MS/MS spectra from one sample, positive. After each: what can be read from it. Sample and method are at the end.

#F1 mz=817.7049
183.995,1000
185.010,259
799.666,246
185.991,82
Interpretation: Best ion formula, uncertain: C47H96N2O6P+. What was isolated is the M+2 isotope of that ion. RT 1459 s.

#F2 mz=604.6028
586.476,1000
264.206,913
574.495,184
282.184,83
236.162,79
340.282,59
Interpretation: The ion is C40H78NO2+. This scan alone may not settle the call. Much of the strong signal is not assigned to this ion. RT 1462 s.

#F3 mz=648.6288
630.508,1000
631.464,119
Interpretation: The ion is C42H82NO3+. This scan alone may not settle the call. Much of the strong signal is not assigned to this ion. RT 1462 s.

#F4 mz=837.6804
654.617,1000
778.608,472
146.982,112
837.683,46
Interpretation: Probably SM 42:1;O2, C47H95N2O6P, as [M+Na]+. RT 1464 s.
Peak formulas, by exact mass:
146.982 C2H5NaO4P+
778.608 C44H86NNaO6P+ (C3H9N lost)
837.683 precursor

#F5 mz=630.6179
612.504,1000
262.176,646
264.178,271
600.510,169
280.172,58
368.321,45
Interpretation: The ion is C42H80NO2+. This scan alone may not settle the call. Much of the strong signal is not assigned to this ion. RT 1468 s.

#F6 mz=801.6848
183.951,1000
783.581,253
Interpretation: Best ion formula, uncertain: C46H94N2O6P+. This scan alone may not settle the call. Much of the strong signal is not assigned to this ion. RT 1474 s.

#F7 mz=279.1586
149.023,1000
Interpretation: C16H23O4+; most likely C16H22O4 as [M+H]+. No structure assigned. Class: Benzene and substituted derivatives. RT 1474 s.
Peak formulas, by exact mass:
149.023 C8H5O3+
Possible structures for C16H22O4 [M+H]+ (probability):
Dibutyl phthalate, CCCCOC(=O)c1ccccc1C(=O)OCCCC 27%
Diisobutyl phthalate, CC(C)COC(=O)c1ccccc1C(=O)OCC(C)C 6%
Octyl hydrogen phthalate, CCCCCCCCOC(=O)c1ccccc1C(=O)O 6%
none of these 61%

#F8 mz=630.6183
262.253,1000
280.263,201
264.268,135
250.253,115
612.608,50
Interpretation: A weak lead: Cer 42:2;O2, C42H81NO3, [M+H-H2O]+. RT 1478 s.
Peak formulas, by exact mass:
250.253 C17H32N+
262.253 C18H32N+
264.268 C18H34N+
280.263 C18H34NO+
612.608 C42H78NO+ (H2O lost)

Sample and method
Acquired on: LTQ Velos ETD
Run type: pooled QC
Method: LC-MS/MS lipidomics, positive mode
Project: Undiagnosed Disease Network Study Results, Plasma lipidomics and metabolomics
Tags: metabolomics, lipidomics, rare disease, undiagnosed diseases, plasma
